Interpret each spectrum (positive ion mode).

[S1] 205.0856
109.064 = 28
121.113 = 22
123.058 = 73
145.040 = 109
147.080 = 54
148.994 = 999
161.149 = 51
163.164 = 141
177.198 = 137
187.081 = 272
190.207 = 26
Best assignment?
Best ion formula, uncertain: C12H13O3+. This scan alone may not settle the call. Much of the strong signal is not assigned to this ion. RT 946 s.

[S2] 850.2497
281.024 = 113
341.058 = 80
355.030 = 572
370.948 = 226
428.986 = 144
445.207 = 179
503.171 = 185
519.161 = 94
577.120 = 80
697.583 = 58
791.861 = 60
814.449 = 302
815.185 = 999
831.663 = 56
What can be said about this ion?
Likely siloxane background ion. This scan alone may not settle the call. Confidence 0.93. RT 947 s.

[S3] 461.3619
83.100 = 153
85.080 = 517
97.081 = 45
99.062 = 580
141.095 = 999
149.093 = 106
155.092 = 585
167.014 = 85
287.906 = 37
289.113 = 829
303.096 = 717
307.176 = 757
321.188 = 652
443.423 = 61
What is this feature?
Best ion formula, uncertain: C29H49O4+. This scan alone may not settle the call. Much of the strong signal is not assigned to this ion. RT 950 s.

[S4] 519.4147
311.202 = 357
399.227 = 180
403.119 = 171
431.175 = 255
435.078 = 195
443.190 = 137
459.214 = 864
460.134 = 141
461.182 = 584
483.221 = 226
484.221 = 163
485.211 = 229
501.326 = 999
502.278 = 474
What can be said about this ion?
Best ion formula, uncertain: C31H55N2O4+. This scan alone may not settle the call. Much of the strong signal is not assigned to this ion. RT 956 s.

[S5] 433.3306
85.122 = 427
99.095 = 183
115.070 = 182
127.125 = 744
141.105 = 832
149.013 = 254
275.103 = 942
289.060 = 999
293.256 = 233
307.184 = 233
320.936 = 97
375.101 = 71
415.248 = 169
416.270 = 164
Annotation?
Best ion formula, uncertain: C27H45O4+. This scan alone may not settle the call. Much of the strong signal is not assigned to this ion. RT 957 s.

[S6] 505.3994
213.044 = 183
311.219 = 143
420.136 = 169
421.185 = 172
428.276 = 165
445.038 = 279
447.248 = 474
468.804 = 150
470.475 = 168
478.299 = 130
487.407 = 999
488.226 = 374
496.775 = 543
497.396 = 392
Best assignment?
Best ion formula, uncertain: C30H53N2O4+. This scan alone may not settle the call. Much of the strong signal is not assigned to this ion. RT 965 s.

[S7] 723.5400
146.982 = 85 (C2H5NaO4P+)
518.493 = 25
540.475 = 999
664.468 = 800 (C36H68NNaO6P+)
723.541 = 139 (C39H77N2NaO6P+ (precursor))
Annotation?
Tentatively the lipid SM 34:2;O2 (C39H77N2O6P, [M+Na]+). Confidence 0.55. RT 972 s.

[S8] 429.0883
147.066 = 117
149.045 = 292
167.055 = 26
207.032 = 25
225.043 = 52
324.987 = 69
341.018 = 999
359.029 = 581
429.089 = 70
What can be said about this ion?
Likely siloxane background ion. Confidence 0.95. RT 976 s.

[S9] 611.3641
443.177 = 127 (C28H28O3P+)
499.240 = 999 (C32H36O3P+)
555.302 = 238 (C36H44O3P+)
Best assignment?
Best ion formula, uncertain: C40H52O3P+. Likely class: Benzene and substituted derivatives. Confidence 0.66. RT 977 s.
Candidates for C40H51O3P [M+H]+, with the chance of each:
- 10% CC(C)(C)c1ccc(OP(Oc2ccc(-c3ccccc3)cc2)Oc2ccc(C(C)(C)C)cc2C(C)(C)C)c(C(C)(C)C)c1 (in silico)
- 90% something else

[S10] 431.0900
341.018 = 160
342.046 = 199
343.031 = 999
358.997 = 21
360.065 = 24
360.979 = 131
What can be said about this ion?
Likely inorganic or metal-containing ion. This scan alone may not settle the call. Confidence 0.78. RT 981 s.

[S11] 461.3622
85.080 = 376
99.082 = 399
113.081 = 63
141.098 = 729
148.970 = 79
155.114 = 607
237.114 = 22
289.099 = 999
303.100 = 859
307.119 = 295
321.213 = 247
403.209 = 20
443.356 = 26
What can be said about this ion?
The ion is C29H49O4+. This scan alone may not settle the call. Much of the strong signal is not assigned to this ion. RT 994 s.

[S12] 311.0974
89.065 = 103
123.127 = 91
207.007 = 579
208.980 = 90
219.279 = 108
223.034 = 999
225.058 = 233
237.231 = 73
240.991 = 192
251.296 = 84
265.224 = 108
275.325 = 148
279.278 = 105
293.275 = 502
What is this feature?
Likely siloxane background ion. This scan alone may not settle the call. Confidence 0.93. RT 997 s.

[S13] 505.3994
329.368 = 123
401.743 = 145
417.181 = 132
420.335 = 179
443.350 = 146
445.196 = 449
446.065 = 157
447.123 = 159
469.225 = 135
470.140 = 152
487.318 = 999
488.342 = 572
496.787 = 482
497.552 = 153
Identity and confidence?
Best ion formula, uncertain: C30H53N2O4+. This scan alone may not settle the call. Much of the strong signal is not assigned to this ion. RT 1004 s.

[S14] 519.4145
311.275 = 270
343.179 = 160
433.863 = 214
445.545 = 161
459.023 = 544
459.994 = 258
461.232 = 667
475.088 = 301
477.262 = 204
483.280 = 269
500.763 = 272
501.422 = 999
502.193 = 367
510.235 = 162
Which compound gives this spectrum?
Best ion formula, uncertain: C31H55N2O4+. This scan alone may not settle the call. RT 1012 s.

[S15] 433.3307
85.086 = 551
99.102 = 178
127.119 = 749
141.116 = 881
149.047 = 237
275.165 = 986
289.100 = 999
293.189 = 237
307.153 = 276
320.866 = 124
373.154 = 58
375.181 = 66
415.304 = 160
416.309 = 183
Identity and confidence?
Best ion formula, uncertain: C27H45O4+. This scan alone may not settle the call. Much of the strong signal is not assigned to this ion. RT 1013 s.

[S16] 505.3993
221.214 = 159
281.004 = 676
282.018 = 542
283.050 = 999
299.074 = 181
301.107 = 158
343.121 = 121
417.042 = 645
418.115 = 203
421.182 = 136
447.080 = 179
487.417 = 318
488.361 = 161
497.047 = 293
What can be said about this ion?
Best ion formula, uncertain: C30H53N2O4+. This scan alone may not settle the call. Much of the strong signal is not assigned to this ion. RT 1026 s.

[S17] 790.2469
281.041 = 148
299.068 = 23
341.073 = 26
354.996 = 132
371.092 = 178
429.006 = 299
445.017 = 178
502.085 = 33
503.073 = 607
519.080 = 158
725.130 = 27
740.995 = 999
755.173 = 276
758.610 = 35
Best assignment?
Likely siloxane background ion. This scan alone may not settle the call. Confidence 0.93. RT 1031 s.

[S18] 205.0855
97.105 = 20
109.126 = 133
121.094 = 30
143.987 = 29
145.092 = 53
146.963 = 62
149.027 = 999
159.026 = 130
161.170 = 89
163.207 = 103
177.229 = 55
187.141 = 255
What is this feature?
Best ion formula, uncertain: C12H13O3+. This scan alone may not settle the call. Much of the strong signal is not assigned to this ion. RT 1031 s.

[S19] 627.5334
91.054 = 170 (C7H7+)
93.070 = 96 (C7H9+)
95.085 = 294 (C7H11+)
97.101 = 104 (C7H13+)
105.070 = 171 (C8H9+)
109.101 = 178 (C8H13+)
119.085 = 242 (C9H11+)
121.101 = 99 (C9H13+)
123.117 = 97 (C9H15+)
133.101 = 172 (C10H13+)
203.179 = 218 (C15H23+)
341.305 = 999 (C21H41O3+)
395.315 = 100 (C24H43O4+)
627.535 = 427 (C41H71O4+ (precursor))
Best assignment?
Best ion formula, uncertain: C41H71O4+. RT 1031 s.

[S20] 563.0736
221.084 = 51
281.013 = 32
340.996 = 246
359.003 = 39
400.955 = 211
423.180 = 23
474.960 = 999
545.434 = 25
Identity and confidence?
Likely inorganic or metal-containing ion. Confidence 0.80. RT 1038 s.

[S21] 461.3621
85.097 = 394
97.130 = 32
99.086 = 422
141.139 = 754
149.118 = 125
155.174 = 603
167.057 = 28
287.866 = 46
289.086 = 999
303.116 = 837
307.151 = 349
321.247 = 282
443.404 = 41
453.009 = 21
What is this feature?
Best ion formula, uncertain: C29H49O4+. This scan alone may not settle the call. Much of the strong signal is not assigned to this ion. RT 1047 s.

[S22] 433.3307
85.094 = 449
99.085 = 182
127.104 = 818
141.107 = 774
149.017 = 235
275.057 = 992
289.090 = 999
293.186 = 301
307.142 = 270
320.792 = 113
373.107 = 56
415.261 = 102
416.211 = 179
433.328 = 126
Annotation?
Best ion formula, uncertain: C27H45O4+. This scan alone may not settle the call. Much of the strong signal is not assigned to this ion. RT 1063 s.

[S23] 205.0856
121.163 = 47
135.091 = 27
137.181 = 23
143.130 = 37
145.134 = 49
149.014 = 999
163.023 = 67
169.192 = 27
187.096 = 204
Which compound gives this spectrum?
The ion is C12H13O3+. This scan alone may not settle the call. Much of the strong signal is not assigned to this ion. RT 1077 s.

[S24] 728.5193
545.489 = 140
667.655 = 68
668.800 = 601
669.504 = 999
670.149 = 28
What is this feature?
Likely formula C38H76NO8P ([M+Na]+, ion C38H76NNaO8P+). Likely class: Glycerophospholipids. This scan alone may not settle the call. Confidence 0.84. RT 1084 s.

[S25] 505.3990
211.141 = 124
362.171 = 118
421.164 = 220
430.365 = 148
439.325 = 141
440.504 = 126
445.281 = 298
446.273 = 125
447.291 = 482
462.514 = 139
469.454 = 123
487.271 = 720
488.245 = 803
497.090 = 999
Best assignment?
Best ion formula, uncertain: C30H53N2O4+. This scan alone may not settle the call. Much of the strong signal is not assigned to this ion. RT 1096 s.

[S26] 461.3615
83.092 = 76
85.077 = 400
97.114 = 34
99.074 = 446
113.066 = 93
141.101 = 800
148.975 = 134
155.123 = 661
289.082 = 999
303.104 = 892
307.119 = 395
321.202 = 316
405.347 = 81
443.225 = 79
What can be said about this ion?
The ion is C29H49O4+. This scan alone may not settle the call. Much of the strong signal is not assigned to this ion. RT 1098 s.

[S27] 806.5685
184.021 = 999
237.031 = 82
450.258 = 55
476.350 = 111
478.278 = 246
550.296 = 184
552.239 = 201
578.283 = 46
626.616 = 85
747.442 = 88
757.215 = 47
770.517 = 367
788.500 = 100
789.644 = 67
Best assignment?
Best ion formula, uncertain: C46H81NO8P+. This scan alone may not settle the call. RT 1099 s.

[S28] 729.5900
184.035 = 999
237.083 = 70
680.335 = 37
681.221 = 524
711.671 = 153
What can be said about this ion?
Best ion formula, uncertain: C41H82N2O6P+. This scan alone may not settle the call. RT 1107 s.

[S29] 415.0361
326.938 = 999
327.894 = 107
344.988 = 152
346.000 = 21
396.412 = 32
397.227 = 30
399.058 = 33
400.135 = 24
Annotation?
Likely inorganic or metal-containing ion. This scan alone may not settle the call. Confidence 0.78. RT 1116 s.

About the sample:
Species: Homo sapiens
Instrument: LTQ Velos ETD
Clinical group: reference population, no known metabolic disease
Method: LC-MS/MS lipidomics, positive mode
Material: cerebrospinal fluid
Project: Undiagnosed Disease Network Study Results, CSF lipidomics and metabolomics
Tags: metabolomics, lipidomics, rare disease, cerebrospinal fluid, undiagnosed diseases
